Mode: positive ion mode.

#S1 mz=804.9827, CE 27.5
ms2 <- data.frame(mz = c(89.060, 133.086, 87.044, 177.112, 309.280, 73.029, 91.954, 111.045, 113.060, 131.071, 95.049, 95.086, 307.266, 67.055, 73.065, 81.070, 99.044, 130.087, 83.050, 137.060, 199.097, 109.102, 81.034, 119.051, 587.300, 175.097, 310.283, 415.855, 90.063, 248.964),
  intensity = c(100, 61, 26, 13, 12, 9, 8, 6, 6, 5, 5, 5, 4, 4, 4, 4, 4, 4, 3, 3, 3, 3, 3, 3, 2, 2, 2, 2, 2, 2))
Low-mass fragments fit 89.060 C4H9O2+, 87.044 C4H7O2+, 73.029 C3H5O2+. Commonly read as 89.060 (polyethylene glycol unit), though other structures fit. Observed at 2.5 min.

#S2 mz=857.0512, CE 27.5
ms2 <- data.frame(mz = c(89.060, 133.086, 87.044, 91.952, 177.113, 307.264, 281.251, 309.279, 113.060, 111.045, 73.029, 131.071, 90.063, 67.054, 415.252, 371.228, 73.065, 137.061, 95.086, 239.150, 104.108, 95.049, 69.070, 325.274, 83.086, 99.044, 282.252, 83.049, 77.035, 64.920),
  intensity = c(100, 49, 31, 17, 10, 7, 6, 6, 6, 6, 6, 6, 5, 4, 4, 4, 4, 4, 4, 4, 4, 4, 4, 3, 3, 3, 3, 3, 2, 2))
Low-mass fragments fit 89.060 C4H9O2+, 87.044 C4H7O2+, 73.029 C3H5O2+. Commonly read as 89.060 (polyethylene glycol unit), though other structures fit. Observed at 2.5 min.

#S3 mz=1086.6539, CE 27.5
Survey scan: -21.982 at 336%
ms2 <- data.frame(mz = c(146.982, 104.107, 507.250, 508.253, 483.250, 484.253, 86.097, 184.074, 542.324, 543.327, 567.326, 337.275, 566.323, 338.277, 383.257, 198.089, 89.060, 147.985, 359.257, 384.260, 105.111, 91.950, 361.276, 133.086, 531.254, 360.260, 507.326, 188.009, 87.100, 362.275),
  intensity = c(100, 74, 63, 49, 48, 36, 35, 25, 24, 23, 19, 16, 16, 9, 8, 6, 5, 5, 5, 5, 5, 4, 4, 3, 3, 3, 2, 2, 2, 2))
Low-mass fragments fit 104.107 C5H14NO+, 89.060 C4H9O2+, 86.097 C5H12N+. Commonly read as 104.107 (choline), though other structures fit. Observed at 2.5 min.

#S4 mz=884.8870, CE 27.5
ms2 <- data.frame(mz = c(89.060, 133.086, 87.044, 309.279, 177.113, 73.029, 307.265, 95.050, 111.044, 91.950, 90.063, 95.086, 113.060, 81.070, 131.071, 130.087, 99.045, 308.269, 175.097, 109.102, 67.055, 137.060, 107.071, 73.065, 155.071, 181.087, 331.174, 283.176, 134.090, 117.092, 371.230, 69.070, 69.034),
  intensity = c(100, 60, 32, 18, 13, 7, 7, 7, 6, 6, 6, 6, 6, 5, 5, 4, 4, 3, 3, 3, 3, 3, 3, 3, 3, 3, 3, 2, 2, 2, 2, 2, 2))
Low-mass fragments fit 95.086 C7H11+, 89.060 C4H9O2+, 87.044 C4H7O2+, 73.029 C3H5O2+. Commonly read as 89.060 (polyethylene glycol unit), though other structures fit. The spectrum may be mixed. Observed at 2.5 min.

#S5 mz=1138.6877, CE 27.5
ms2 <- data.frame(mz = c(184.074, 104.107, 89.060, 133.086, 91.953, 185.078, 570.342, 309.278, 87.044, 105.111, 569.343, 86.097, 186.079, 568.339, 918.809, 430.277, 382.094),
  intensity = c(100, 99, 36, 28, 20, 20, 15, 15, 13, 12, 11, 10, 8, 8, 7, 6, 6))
Low-mass fragments fit 104.107 C5H14NO+, 89.060 C4H9O2+, 87.044 C4H7O2+, 86.097 C5H12N+. Commonly read as 104.107 (choline), 89.060 (polyethylene glycol unit), though other structures fit. Observed at 2.5 min.

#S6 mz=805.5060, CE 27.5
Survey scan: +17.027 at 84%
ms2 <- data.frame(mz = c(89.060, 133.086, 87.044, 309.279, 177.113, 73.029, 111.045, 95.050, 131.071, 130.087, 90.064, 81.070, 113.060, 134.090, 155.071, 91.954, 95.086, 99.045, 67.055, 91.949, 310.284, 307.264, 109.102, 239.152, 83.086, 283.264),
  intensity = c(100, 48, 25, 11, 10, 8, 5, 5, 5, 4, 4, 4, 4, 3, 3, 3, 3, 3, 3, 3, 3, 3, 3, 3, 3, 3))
Low-mass fragments fit 89.060 C4H9O2+, 87.044 C4H7O2+, 73.029 C3H5O2+. Commonly read as 89.060 (polyethylene glycol unit), though other structures fit. Observed at 2.5 min.

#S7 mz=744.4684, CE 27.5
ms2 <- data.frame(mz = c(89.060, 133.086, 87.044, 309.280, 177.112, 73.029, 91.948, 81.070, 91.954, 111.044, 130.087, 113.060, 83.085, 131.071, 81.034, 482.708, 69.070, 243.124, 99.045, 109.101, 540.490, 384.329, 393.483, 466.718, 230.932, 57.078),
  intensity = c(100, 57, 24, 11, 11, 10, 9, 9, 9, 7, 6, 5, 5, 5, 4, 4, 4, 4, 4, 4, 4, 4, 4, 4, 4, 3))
Low-mass fragments fit 89.060 C4H9O2+, 87.044 C4H7O2+, 81.070 C6H9+, 73.029 C3H5O2+. Commonly read as 89.060 (polyethylene glycol unit), though other structures fit. Observed at 2.5 min.

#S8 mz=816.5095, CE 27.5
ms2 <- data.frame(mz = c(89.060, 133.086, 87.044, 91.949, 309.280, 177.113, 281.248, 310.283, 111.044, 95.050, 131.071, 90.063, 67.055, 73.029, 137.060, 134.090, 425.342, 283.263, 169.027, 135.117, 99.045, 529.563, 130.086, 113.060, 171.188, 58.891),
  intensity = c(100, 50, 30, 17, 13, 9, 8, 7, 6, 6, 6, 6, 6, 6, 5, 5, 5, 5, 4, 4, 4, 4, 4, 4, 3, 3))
Low-mass fragments fit 89.060 C4H9O2+, 87.044 C4H7O2+, 73.029 C3H5O2+, 67.055 C5H7+. Commonly read as 89.060 (polyethylene glycol unit), though other structures fit. Observed at 2.5 min.

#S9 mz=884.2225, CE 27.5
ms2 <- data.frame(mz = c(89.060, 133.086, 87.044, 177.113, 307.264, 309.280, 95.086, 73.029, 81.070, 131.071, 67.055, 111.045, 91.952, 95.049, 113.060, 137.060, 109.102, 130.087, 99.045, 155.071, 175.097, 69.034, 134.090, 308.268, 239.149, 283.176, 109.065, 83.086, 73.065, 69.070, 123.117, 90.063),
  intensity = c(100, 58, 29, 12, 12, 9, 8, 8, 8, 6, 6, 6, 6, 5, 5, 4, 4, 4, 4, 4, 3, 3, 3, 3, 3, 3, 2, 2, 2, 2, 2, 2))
Low-mass fragments fit 95.086 C7H11+, 89.060 C4H9O2+, 87.044 C4H7O2+, 81.070 C6H9+, 73.029 C3H5O2+, 67.055 C5H7+. Commonly read as 89.060 (polyethylene glycol unit), though other structures fit. The spectrum may be mixed. Observed at 2.5 min.

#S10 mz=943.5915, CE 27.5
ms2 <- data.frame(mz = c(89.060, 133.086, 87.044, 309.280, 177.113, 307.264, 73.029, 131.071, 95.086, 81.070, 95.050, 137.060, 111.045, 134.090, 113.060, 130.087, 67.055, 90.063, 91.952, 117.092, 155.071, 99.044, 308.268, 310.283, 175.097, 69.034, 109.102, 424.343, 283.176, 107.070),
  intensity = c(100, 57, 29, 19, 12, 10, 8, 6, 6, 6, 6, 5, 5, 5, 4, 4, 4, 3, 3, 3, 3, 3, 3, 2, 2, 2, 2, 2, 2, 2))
Low-mass fragments fit 95.086 C7H11+, 89.060 C4H9O2+, 87.044 C4H7O2+, 81.070 C6H9+, 73.029 C3H5O2+. Commonly read as 89.060 (polyethylene glycol unit), though other structures fit. The spectrum may be mixed. Observed at 2.5 min.

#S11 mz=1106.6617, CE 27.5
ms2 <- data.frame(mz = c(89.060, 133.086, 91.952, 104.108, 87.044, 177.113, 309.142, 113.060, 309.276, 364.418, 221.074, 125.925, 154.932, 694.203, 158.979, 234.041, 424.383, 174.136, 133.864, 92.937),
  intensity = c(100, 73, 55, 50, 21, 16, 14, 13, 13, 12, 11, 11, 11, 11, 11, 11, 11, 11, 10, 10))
Low-mass fragments fit 104.108 C5H14NO+, 89.060 C4H9O2+, 87.044 C4H7O2+. Commonly read as 104.108 (choline), 89.060 (polyethylene glycol unit), though other structures fit. Observed at 2.5 min.

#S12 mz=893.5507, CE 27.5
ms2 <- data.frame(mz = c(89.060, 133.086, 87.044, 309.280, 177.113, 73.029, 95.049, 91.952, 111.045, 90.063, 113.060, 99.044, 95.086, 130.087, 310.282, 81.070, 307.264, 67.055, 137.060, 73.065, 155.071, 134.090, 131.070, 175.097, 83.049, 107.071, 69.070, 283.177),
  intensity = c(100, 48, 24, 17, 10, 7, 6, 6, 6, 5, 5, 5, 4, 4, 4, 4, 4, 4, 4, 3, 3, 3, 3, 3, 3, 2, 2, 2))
Low-mass fragments fit 89.060 C4H9O2+, 87.044 C4H7O2+, 73.029 C3H5O2+. Commonly read as 89.060 (polyethylene glycol unit), though other structures fit. Observed at 2.5 min.

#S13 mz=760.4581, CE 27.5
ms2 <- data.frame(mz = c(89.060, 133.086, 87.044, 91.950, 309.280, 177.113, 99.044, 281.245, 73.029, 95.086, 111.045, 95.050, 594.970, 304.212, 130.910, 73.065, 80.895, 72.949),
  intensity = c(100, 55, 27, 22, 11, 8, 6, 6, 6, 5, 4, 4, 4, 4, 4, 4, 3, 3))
Low-mass fragments fit 95.086 C7H11+, 89.060 C4H9O2+, 87.044 C4H7O2+, 73.029 C3H5O2+. Commonly read as 89.060 (polyethylene glycol unit), though other structures fit. Observed at 2.5 min.

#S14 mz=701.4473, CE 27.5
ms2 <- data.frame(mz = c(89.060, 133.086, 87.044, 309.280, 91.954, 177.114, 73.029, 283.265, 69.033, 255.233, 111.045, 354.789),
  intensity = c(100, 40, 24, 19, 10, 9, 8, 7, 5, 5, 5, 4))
Candidate ion formulas, none certain: C37H65O12+, score 0.17. Low-mass fragments fit 89.060 C4H9O2+, 87.044 C4H7O2+, 73.029 C3H5O2+. Commonly read as 89.060 (polyethylene glycol unit), though other structures fit. Observed at 2.5 min.

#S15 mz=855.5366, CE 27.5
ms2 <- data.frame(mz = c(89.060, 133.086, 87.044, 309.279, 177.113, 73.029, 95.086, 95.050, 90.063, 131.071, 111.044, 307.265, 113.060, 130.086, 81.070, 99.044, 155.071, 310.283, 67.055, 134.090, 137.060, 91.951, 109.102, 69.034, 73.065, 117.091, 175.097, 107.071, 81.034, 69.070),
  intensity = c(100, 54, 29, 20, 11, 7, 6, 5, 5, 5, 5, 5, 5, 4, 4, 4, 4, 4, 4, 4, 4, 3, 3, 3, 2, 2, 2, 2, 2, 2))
Low-mass fragments fit 95.086 C7H11+, 89.060 C4H9O2+, 87.044 C4H7O2+, 73.029 C3H5O2+. Commonly read as 89.060 (polyethylene glycol unit), though other structures fit. Observed at 2.6 min.

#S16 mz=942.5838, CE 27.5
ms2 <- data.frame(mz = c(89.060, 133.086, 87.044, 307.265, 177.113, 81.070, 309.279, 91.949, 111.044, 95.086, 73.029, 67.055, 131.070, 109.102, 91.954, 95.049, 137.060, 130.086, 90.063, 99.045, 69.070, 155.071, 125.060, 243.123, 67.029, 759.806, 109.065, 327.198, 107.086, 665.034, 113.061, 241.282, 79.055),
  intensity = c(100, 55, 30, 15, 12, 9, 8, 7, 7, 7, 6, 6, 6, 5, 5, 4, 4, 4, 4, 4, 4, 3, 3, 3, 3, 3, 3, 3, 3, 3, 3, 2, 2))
Low-mass fragments fit 109.102 C8H13+, 95.086 C7H11+, 89.060 C4H9O2+, 87.044 C4H7O2+, 81.070 C6H9+, 73.029 C3H5O2+, 67.055 C5H7+. Commonly read as 89.060 (polyethylene glycol unit), though other structures fit. Observed at 2.6 min.

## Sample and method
Source: Mus musculus
Instrument: Thermo Q Exactive Orbitrap
Run details: medium: control diet; treatment: vehicle; material: blood plasma; sample source: Plasma; chromatography: Reversed phase; Thermo Acclaim C30 (150 x 2.1mm,3um); diet: ctrl
Project: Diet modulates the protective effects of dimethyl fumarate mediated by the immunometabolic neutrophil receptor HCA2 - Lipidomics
